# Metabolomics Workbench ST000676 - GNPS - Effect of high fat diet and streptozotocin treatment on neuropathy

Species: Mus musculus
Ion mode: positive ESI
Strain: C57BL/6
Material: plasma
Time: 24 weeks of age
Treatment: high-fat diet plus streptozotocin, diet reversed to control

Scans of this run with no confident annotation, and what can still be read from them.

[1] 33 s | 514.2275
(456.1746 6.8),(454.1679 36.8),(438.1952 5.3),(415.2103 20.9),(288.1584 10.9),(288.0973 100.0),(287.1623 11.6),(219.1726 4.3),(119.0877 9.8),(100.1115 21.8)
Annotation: Small ions: 100.1115 C6H14N+. Ranked ion formulas (unconfirmed): C28H36NO6S+ 0.20. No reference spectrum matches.

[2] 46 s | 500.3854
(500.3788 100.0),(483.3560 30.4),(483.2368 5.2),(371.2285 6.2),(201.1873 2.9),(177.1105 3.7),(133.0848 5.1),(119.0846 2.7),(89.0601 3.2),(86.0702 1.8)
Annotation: Precursor loses NH3 to 483.3560. Small ions: 89.0601 C4H9O2+, 86.0702 C3H8N3+. No confident formula. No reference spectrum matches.

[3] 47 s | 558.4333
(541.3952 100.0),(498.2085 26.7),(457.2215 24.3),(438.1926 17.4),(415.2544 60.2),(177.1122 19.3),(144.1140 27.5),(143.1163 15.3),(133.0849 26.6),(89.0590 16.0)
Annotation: Small ions: 89.0590 C4H9O2+. No confident formula. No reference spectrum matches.

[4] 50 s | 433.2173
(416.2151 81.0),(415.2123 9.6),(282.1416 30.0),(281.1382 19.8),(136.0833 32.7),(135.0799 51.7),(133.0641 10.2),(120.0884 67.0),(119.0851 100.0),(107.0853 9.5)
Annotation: Small ions: 119.0851 C9H11+, 107.0853 C8H11+. Ranked ion formulas (unconfirmed): C23H33N2O4S+ 0.09. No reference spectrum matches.

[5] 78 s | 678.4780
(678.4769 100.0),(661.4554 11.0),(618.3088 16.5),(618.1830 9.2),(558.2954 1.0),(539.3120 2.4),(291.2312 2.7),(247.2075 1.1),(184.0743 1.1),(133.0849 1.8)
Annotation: Best ion formula, uncertain: C35H68NO11+. A better scan would help confirm this.

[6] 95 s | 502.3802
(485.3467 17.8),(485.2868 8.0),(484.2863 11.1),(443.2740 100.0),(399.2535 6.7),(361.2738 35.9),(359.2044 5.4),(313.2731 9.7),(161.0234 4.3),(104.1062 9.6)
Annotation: Best ion formula, uncertain: C27H52NO7+.

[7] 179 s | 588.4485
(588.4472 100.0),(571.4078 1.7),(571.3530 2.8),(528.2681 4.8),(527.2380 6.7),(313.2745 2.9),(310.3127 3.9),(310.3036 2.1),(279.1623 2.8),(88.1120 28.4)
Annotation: Small ions: 88.1120 C5H14N+. Ranked ion formulas (unconfirmed): C32H62NO8+ 0.09. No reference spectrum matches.

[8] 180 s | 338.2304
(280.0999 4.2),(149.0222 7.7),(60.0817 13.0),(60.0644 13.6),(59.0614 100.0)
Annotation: Small ions: 60.0817 C3H10N+, 59.0614 C2H7N2+. Ranked ion formulas (unconfirmed): C14H32N3O6+ 0.11. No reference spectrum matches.
